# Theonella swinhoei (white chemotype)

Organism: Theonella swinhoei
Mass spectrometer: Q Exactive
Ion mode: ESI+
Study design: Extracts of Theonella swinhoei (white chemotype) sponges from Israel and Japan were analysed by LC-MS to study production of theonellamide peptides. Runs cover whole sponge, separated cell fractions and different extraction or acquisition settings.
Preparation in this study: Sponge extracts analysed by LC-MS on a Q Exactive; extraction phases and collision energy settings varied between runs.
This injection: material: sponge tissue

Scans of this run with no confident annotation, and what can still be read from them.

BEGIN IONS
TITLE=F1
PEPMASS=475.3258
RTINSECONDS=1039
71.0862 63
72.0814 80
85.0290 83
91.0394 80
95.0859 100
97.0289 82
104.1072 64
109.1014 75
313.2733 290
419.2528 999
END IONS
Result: Fragments with one fitting formula: 109.1014 C8H13+, 104.1072 C5H14NO+, 97.0289 C5H5O2+, 95.0859 C7H11+, 91.0394 C3H7O3+, 85.0290 C4H5O2+, 72.0814 C4H10N+, 71.0862 C5H11+.

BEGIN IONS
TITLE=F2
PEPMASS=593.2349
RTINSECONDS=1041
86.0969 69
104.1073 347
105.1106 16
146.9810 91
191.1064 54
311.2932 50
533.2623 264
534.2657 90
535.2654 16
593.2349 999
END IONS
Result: Fragments with one fitting formula: 104.1073 C5H14NO+, 86.0969 C5H12N+. Often a marker: 104.1073 (choline), 86.0969 (leucine or isoleucine immonium); isomers are possible.

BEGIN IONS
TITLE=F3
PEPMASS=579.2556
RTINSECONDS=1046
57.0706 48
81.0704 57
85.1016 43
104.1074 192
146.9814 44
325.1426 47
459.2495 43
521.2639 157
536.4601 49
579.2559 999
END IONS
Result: Fragments with one fitting formula: 104.1074 C5H14NO+, 85.1016 C6H13+, 81.0704 C6H9+, 57.0706 C4H9+. Often a marker: 104.1074 (choline); isomers are possible.

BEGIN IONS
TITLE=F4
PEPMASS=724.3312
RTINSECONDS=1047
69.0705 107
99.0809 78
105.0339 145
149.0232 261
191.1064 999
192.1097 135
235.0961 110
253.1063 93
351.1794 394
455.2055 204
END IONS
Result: Fragments with one fitting formula: 99.0809 C6H11O+, 69.0705 C5H9+.

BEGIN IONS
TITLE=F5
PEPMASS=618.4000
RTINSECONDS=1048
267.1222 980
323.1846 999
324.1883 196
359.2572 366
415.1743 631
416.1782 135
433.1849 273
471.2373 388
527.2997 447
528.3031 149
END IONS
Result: No confident match or formula.

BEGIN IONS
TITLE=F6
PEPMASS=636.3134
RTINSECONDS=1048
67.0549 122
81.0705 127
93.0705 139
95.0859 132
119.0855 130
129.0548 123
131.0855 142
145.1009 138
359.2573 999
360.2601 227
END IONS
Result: Fragments with one fitting formula: 145.1009 C11H13+, 131.0855 C10H11+, 129.0548 C6H9O3+, 119.0855 C9H11+, 95.0859 C7H11+, 93.0705 C7H9+, 81.0705 C6H9+, 67.0549 C5H7+.

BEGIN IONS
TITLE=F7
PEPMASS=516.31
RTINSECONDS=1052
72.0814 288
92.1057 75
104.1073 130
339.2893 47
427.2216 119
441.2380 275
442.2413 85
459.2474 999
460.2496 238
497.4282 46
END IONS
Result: Fragments with one fitting formula: 104.1073 C5H14NO+, 72.0814 C4H10N+.

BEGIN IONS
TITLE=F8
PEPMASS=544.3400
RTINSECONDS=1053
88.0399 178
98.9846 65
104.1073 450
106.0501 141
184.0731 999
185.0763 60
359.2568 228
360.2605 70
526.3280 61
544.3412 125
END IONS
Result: Fragments with one fitting formula: 106.0501 C3H8NO3+, 104.1073 C5H14NO+, 88.0399 C3H6NO2+. Often a marker: 104.1073 (choline); isomers are possible.
